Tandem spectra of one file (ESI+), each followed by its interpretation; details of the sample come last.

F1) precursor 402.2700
- 87.044 18 C4H7O2+
- 89.060 96 C4H9O2+
- 103.039 100 C4H7O3+
- 133.086 73 C6H13O3+
- 177.112 20 C8H17O4+
- 191.092 12 C8H15O5+
- 235.118 8
- 327.201 17 C14H31O8+ (loss of C3H9NO)
- 371.226 8
- 385.207 18
-> [M+NH4]+ of C17H36O9; best candidate, uncertain: COCCOCCOCCOCCOCCOCCOCCOCCO. Estimated probability 0.57. Elutes at 3.6 min.
Possible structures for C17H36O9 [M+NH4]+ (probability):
COCCOCCOCCOCCOCCOCCOCCOCCO, p=0.57
not listed, p=0.43

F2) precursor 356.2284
- 89.060 100 C4H9O2+
- 99.044 24 C5H7O2+
- 101.060 26 C5H9O2+
- 133.086 64 C6H13O3+
- 145.050 30 C6H9O4+
- 177.112 22 C8H17O4+
- 221.097 13
- 279.102 57
- 283.174 69 C12H27O7+ (loss of C3H7NO)
- 356.229 38 C15H34NO8+ precursor
-> Ion formula probably C15H34NO8+. Estimated probability 0.51. Elutes at 3.6 min.
Possible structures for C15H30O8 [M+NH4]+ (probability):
CCOC(=O)CCOCCOCCOCCOCCOCCO, p=0.06
O=CCCOCCOCCOCCOCCOCCOCCO (in silico), p=0.05
OCCOCCOCCOCCOCCOCCOCC1CO1, p=0.04
not listed, p=0.85

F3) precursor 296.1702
- 87.044 34 C4H7O2+
- 89.060 47 C4H9O2+
- 103.039 100 C4H7O3+
- 115.075 13 C6H11O2+
- 131.070 31 C6H11O3+
- 133.086 21 C6H13O3+
- 175.097 15 C8H15O4+
- 177.112 15 C8H17O4+
- 269.159 13 C11H25O7+ (loss of HCN)
- 279.144 28 C12H23O7+ (loss of NH3)
-> [M+NH4]+ of C12H22O7; best candidate, uncertain: 1,4,7,10,13,16-hexaoxacyclooctadecan-2-one, O=C1COCCOCCOCCOCCOCCO1. Estimated probability 0.66. Elutes at 3.6 min.
Possible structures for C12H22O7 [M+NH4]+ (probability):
1,4,7,10,13,16-hexaoxacyclooctadecan-2-one, O=C1COCCOCCOCCOCCOCCO1, p=0.66
not listed, p=0.34

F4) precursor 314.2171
- 87.044 2
- 89.060 71 C4H9O2+
- 103.075 100 C5H11O2+
- 133.086 47 C6H13O3+
- 147.102 31 C7H15O3+
- 177.113 12
- 209.139 3
- 253.166 3
- 297.191 49 C13H29O7+ (loss of NH3)
-> [M+NH4]+ of C13H28O7, probably hexaethylene glycol monomethyl ether, COCCOCCOCCOCCOCCOCCO. Estimated probability 0.80. Elutes at 3.6 min.
Possible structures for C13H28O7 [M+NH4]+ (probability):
hexaethylene glycol monomethyl ether, COCCOCCOCCOCCOCCOCCO, p=0.80
not listed, p=0.20

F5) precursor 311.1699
- 87.044 2
- 89.060 100 C4H9O2+
- 107.070 3
- 133.086 58 C6H13O3+
- 151.097 2
- 177.112 9 C8H17O4+
- 195.122 2
- 219.102 1
- 239.149 2
- 283.175 11 C12H27O7+ (loss of CO)
-> [M+H]+ of C13H26O8; best candidate, uncertain: O=COCCOCCOCCOCCOCCOCCO. Estimated probability 0.70. Elutes at 3.7 min.
Possible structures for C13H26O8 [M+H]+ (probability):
O=COCCOCCOCCOCCOCCOCCO, p=0.70
not listed, p=0.30

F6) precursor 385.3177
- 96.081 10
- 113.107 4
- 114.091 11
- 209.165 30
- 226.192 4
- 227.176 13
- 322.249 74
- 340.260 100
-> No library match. Candidate ion formulas, none certain: C20H41N4O3+, score 0.78. The first would be C20H40N4O3 as [M+H]+. If C20H41N4O3+: assigned ions: 340.260 C18H34N3O3+, 322.249 C18H32N3O2+, 227.176 C12H23N2O2+, 209.165 C12H21N2O+, 114.091 C6H12NO+, 113.107 C6H13N2+, 96.081 C6H10N+. Precursor loses C2H7N to 340.260. Elutes at 3.7 min.

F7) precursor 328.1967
- 89.060 48 C4H9O2+
- 103.039 4 C4H7O3+
- 103.076 6 C5H11O2+
- 117.055 100 C5H9O3+
- 133.086 25 C6H13O3+
- 161.081 8 C7H13O4+
- 177.112 8 C8H17O4+
- 240.910 5
- 283.174 11 C12H27O7+ (loss of CH3NO)
- 311.170 17 C13H27O8+ (loss of NH3)
-> [M+NH4]+ of C13H26O8, probably COC(=O)COCCOCCOCCOCCOCCO. Likely class: Carboxylic acids and derivatives. Estimated probability 0.72. Elutes at 3.7 min.
Possible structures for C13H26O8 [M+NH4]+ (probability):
COC(=O)COCCOCCOCCOCCOCCO, p=0.72
not listed, p=0.28

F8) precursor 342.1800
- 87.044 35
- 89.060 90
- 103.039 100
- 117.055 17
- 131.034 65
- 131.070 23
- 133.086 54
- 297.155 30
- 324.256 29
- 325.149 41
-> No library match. Formula: undetermined. By mass alone: 133.086 C6H13O3+, 131.070 C6H11O3+, 131.034 C5H7O4+, 117.055 C5H9O3+, 103.039 C4H7O3+, 89.060 C4H9O2+, 87.044 C4H7O2+. Commonly read as 133.086 (polyethylene glycol unit), 89.060 (polyethylene glycol unit), though other structures fit. Elutes at 3.7 min.

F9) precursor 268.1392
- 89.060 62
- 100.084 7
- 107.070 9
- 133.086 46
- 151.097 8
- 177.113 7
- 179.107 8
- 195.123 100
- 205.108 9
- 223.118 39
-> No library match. Candidate ion formulas, none certain: C10H22NO7+, score 0.90. The first would be C10H18O7 as [M+NH4]+. If C10H22NO7+: assigned ions: 223.118 C9H19O6+, 205.108 C9H17O5+, 195.123 C8H19O5+, 177.113 C8H17O4+, 151.097 C6H15O4+, 133.086 C6H13O3+, 107.070 C4H11O3+, 89.060 C4H9O2+. Precursor loses CH3NO to 223.118. Elutes at 3.8 min.

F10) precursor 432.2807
- 87.044 6 C4H7O2+
- 89.060 100 C4H9O2+
- 107.070 2
- 131.070 2
- 133.086 64 C6H13O3+
- 177.112 17 C8H17O4+
- 221.138 3
- 283.174 2
- 327.202 2
- 415.254 17 C18H39O10+ (loss of NH3)
-> [M+NH4]+ of C18H38O10, probably Nonaethylene glycol, OCCOCCOCCOCCOCCOCCOCCOCCOCCO. Likely class: Organooxygen compounds. Estimated probability 0.88. Elutes at 3.8 min.
Possible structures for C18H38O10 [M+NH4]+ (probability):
Nonaethylene glycol, OCCOCCOCCOCCOCCOCCOCCOCCOCCO, p=0.88
not listed, p=0.12

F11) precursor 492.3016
- 87.044 100 C4H7O2+
- 89.060 26 C4H9O2+
- 95.049 5 C6H7O+
- 113.060 20 C6H9O2+
- 131.070 16 C6H11O3+
- 133.086 16 C6H13O3+
- 157.087 6 C8H13O3+
- 175.096 7 C8H15O4+
- 177.112 6 C8H17O4+
- 219.123 4
-> Tentatively OCCOCCOCCOCCOCCOOCCOCCOCCOCCOCCO or a related isomer (C20H42O12, [M+NH4]+). Likely class: Organooxygen compounds. Estimated probability 0.52. Elutes at 3.8 min.
Possible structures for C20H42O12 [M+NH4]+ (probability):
OCCOCCOCCOCCOCCOOCCOCCOCCOCCOCCO, p=0.20
not listed, p=0.80

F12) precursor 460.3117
- 87.044 6 C4H7O2+
- 89.060 100 C4H9O2+
- 133.086 92 C6H13O3+
- 177.112 29 C8H17O4+
- 221.139 7 C10H21O5+
- 283.175 4
- 327.201 4
- 371.227 4 C16H35O9+ (loss of C4H11NO)
- 415.254 41 C18H39O10+ (loss of C2H7N)
- 460.313 11 C20H46NO10+ precursor
-> [M+NH4]+ of C20H42O10; best candidate, uncertain: PEG-10EO, CCOCCOCCOCCOCCOCCOCCOCCOCCOCCO. Likely class: Organooxygen compounds. Estimated probability 0.55. Elutes at 3.8 min.
Possible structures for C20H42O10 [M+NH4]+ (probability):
PEG-10EO, CCOCCOCCOCCOCCOCCOCCOCCOCCOCCO, p=0.55
not listed, p=0.45

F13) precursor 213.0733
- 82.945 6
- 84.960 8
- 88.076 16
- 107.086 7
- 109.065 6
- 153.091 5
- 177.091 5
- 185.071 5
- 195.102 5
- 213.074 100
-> Ion formula probably C8H14NaO5+. A better scan would help confirm this. Elutes at 3.8 min.

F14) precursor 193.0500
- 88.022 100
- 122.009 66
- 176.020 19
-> Ion formula probably C10H9O4+. A better scan would help confirm this. Much of the strong signal is not assigned to this ion. Elutes at 3.9 min.

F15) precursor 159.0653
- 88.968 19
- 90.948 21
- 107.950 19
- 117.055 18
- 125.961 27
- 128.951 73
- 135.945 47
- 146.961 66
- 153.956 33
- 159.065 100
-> Ion formula probably C7H11O4+. Possibly formed in the source. Much of the strong signal is not assigned to this ion. Elutes at 3.9 min.

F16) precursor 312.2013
- 87.044 100 C4H7O2+
- 89.060 87 C4H9O2+
- 103.075 11 C5H11O2+
- 131.070 31 C6H11O3+
- 133.086 62 C6H13O3+
- 175.096 26
- 177.112 12 C8H17O4+
- 207.123 7 C9H19O5+
- 209.139 9 C9H21O5+
- 312.201 43 C13H30NO7+ precursor
-> Likely formula C13H26O7 ([M+NH4]+, ion C13H30NO7+). Estimated probability 0.80. Elutes at 3.9 min.
Possible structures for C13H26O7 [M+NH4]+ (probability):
COCCOCCOCCOCCOCCC(=O)OC, p=0.29
OCCOCCOCCOCCOCCOCC1CO1, p=0.04
COCCOCCOCCOCCOCCOCC=O, p=0.04
not listed, p=0.63

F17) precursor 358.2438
- 87.044 5 C4H7O2+
- 89.060 72 C4H9O2+
- 103.075 100 C5H11O2+
- 117.055 3
- 133.086 50 C6H13O3+
- 147.102 37 C7H15O3+
- 177.112 13 C8H17O4+
- 253.165 3
- 297.190 3
- 341.217 31 C15H33O8+ (loss of NH3)
-> [M+NH4]+ of C15H32O8, probably COCCOCCOCCOCCOCCOCCOCCO. Likely class: Organooxygen compounds. Estimated probability 0.76. Elutes at 4.0 min.
Possible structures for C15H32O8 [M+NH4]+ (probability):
COCCOCCOCCOCCOCCOCCOCCO, p=0.76
not listed, p=0.24

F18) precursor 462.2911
- 87.044 100 C4H7O2+
- 89.060 19 C4H9O2+
- 95.049 4
- 113.060 15 C6H9O2+
- 131.070 15 C6H11O3+
- 133.086 15 C6H13O3+
- 175.097 6 C8H15O4+
- 177.112 4 C8H17O4+
- 219.123 6 C10H19O5+
- 395.227 5 C18H35O9+ (loss of CH9NO2)
-> Likely formula C19H40O11 ([M+NH4]+, ion C19H44NO11+). Likely class: Organooxygen compounds. Estimated probability 0.75. Elutes at 4.0 min.
Possible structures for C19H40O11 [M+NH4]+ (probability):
COC(O)COCCOCCOCCOCCOCCOCCOCCOCCO, p=0.18
OCCOCCOCCOCCOCCOCCOCCOCCOCCOCO, p=0.05
not listed, p=0.77

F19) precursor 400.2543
- 87.044 7 C4H7O2+
- 89.060 100 C4H9O2+
- 99.044 13 C5H7O2+
- 127.075 11 C7H11O2+
- 133.086 73 C6H13O3+
- 141.055 33 C7H9O3+
- 177.112 34 C8H17O4+
- 327.202 66 C14H31O8+ (loss of C3H7NO)
- 355.196 23 C15H31O9+ (loss of C2H7N)
- 400.255 37 C17H38NO9+ precursor
-> Likely formula C17H34O9 ([M+NH4]+, ion C17H38NO9+). Estimated probability 0.77. Elutes at 4.0 min.
Possible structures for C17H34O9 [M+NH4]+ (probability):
CCOC(=O)CCOCCOCCOCCOCCOCCOCCO, p=0.24
OCCOCCOCCOCCOCCOCCOCCOCC1CO1, p=0.11
not listed, p=0.65

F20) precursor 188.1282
- 83.086 12 C6H11+
- 97.101 27 C7H13+ (loss of C2H5NO3)
- 107.086 33 C8H11+ (loss of CH7NO3)
- 124.112 14 C8H14N+ (loss of CH2O2 + H2O)
- 125.096 38 C8H13O+ (loss of CH5NO2)
- 135.080 25 C9H11O+ (loss of 2 H2O + NH3)
- 142.123 20 C8H16NO+ (loss of CH2O2)
- 152.107 8 C9H14NO+ (loss of 2 H2O)
- 153.091 20 C9H13O2+ (loss of H2O + NH3)
- 170.118 100 C9H16NO2+ (loss of H2O)
-> [M+H]+ of C9H17NO3; best candidate, uncertain: 9-amino-9-oxononanoic acid, NC(=O)CCCCCCCC(=O)O. Estimated probability 0.53. Elutes at 4.0 min.
Possible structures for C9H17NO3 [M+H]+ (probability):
9-amino-9-oxononanoic acid, NC(=O)CCCCCCCC(=O)O, p=0.53
8-amino-7-oxononanoic acid, CC(N)C(=O)CCCCCC(=O)O, p=0.07
8-amino-2-methyl-8-oxooctanoic acid, CC(CCCCCC(N)=O)C(=O)O, p=0.05
not listed, p=0.35

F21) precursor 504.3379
- 87.044 8 C4H7O2+
- 89.060 100 C4H9O2+
- 103.039 2
- 133.086 91 C6H13O3+
- 177.112 34 C8H17O4+
- 221.139 5 C10H21O5+
- 283.175 3
- 415.252 5
- 459.280 32 C20H43O11+ (loss of C2H7N)
- 504.338 15 C22H50NO11+ precursor
-> [M+NH4]+ of C22H46O11; best candidate, uncertain: CCOCCOCCOCCOCCOCCOCCOCCOCCOCCOCCO. Likely class: Organooxygen compounds. Estimated probability 0.64. Elutes at 4.1 min.
Possible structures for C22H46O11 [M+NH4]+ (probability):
CCOCCOCCOCCOCCOCCOCCOCCOCCOCCOCCO, p=0.64
OCCOCCOCCOCCOCCCCOCCOCCOCCOCCOCCO, p=0.03
not listed, p=0.33

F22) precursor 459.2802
- 87.044 10 C4H7O2+
- 89.060 100 C4H9O2+
- 133.086 57 C6H13O3+
- 139.039 2
- 177.113 13 C8H17O4+
- 212.118 83
- 304.905 2
- 306.733 2
- 346.155 2
- 401.760 2
-> [M+H]+ of C20H42O11, probably decaethylene glycol, OCCOCCOCCOCCOCCOCCOCCOCCOCCOCCO. Likely class: Organooxygen compounds. Estimated probability 0.74. Elutes at 4.1 min.
Possible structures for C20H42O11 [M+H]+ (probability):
decaethylene glycol, OCCOCCOCCOCCOCCOCCOCCOCCOCCOCCO, p=0.74
not listed, p=0.26

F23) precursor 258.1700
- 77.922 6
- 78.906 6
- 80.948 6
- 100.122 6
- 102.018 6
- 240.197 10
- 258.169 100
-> Ion formula probably C13H24NO4+. A better scan would help confirm this. Elutes at 4.1 min.

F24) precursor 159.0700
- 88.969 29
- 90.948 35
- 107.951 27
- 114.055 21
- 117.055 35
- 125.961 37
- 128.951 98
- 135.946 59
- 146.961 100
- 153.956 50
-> Likely inorganic or metal-containing ion. Estimated probability 0.80. Elutes at 4.1 min.

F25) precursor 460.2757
- 89.060 20 C4H9O2+
- 99.044 100 C5H7O2+
- 117.055 12 C5H9O3+
- 133.086 12 C6H13O3+
- 161.081 12 C7H13O4+
- 177.112 3
- 205.107 5 C9H17O5+
- 239.150 2
- 327.202 2
- 443.250 3
-> Likely formula C19H38O11 ([M+NH4]+, ion C19H42NO11+). Estimated probability 0.89. Elutes at 4.1 min.
Possible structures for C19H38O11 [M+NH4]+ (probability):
O=C(O)CCOCCOCCOCCOCCOCCOCCOCCOCCO, p=0.30
O=C(CCOCCOCCOCCOCCOCCOCCOCCO)OCCO (in silico), p=0.08
not listed, p=0.62

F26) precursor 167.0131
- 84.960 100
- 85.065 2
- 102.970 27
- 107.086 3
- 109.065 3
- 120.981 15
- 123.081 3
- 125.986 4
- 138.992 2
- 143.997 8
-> Likely inorganic or metal-containing ion. Estimated probability 0.80. Elutes at 4.1 min.

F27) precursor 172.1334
- 81.070 6 C6H9+ (loss of C3H9NO2)
- 83.086 5 C6H11+ (loss of C3H7NO2)
- 95.086 8 C7H11+ (loss of C2H7NO2)
- 109.101 100 C8H13+ (loss of CH5NO2)
- 119.086 7 C9H11+ (loss of 2 H2O + NH3)
- 125.961 4
- 130.967 6
- 137.096 6 C9H13O+ (loss of H2O + NH3)
- 148.977 16
- 155.107 12 C9H15O2+ (loss of NH3)
-> Likely formula C9H14O2 ([M+NH4]+, ion C9H18NO2+). Estimated probability 0.82. Elutes at 4.1 min.

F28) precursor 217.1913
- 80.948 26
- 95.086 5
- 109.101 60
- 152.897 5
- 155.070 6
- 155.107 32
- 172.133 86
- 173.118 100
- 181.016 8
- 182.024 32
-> Possibly a dimer of the ion at 109.101. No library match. Formula: undetermined. Precursor loses C2H7N to 172.133. By mass alone: 172.133 C9H18NO2+, 109.101 C8H13+. Elutes at 4.2 min.

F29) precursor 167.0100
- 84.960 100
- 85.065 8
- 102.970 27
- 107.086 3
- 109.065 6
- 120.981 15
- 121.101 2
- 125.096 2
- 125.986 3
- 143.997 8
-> Reads as calcium adduct ion (CaC3H8N2O2Na+). Estimated probability 0.86. Elutes at 4.2 min.

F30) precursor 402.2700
- 87.044 8 C4H7O2+
- 89.060 82 C4H9O2+
- 103.075 100 C5H11O2+
- 117.054 2
- 133.086 64 C6H13O3+
- 147.102 44 C7H15O3+
- 148.146 2
- 177.112 18 C8H17O4+
- 368.309 2
- 385.243 28 C17H37O9+ (loss of NH3)
-> [M+NH4]+ of C17H36O9, probably COCCOCCOCCOCCOCCOCCOCCOCCO. Likely class: Organooxygen compounds. Estimated probability 0.77. Elutes at 4.2 min.
Possible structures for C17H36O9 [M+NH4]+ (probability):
COCCOCCOCCOCCOCCOCCOCCOCCO, p=0.77
not listed, p=0.23

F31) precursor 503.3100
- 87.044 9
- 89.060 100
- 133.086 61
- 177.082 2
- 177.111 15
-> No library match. Formula: undetermined. By mass alone: 133.086 C6H13O3+, 89.060 C4H9O2+, 87.044 C4H7O2+. Commonly read as 133.086 (polyethylene glycol unit), 89.060 (polyethylene glycol unit), though other structures fit. Elutes at 4.3 min.

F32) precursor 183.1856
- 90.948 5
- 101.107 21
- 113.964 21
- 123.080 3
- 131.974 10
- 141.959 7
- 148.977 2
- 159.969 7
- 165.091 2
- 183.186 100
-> Ion formula probably C11H23N2+. A better scan would help confirm this. Elutes at 4.3 min.

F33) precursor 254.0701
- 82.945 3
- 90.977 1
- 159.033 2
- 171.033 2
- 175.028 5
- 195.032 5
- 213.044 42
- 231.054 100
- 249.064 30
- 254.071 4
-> Likely metal adduct ion. Estimated probability 0.73. Elutes at 4.4 min.

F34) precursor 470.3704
- 96.081 5 C6H10N+
- 113.107 3
- 114.092 11 C6H12NO+
- 209.165 17 C12H21N2O+
- 226.192 4
- 228.160 4 C12H22NO3+
- 322.249 23 C18H32N3O2+
- 340.260 4
- 435.333 49 C24H43N4O3+ (loss of H2O + NH3)
- 453.344 100 C24H45N4O4+ (loss of NH3)
-> [M+NH4]+ of C24H44N4O4; best candidate, uncertain: O=C1CCCCCNC(=O)CCCCCNC(=O)CCCCCNC(=O)CCCCCN1. Likely class: Lactams. Estimated probability 0.63. Elutes at 4.4 min.
Possible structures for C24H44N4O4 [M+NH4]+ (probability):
O=C1CCCCCNC(=O)CCCCCNC(=O)CCCCCNC(=O)CCCCCN1, p=0.63
not listed, p=0.37

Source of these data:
Source given for the study: environmental samples
Mass spectrometer: Q Exactive
Material: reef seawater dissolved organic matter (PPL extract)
Setting: coral reef, Moorea
Extract: solid-phase extraction (PPL)
Title: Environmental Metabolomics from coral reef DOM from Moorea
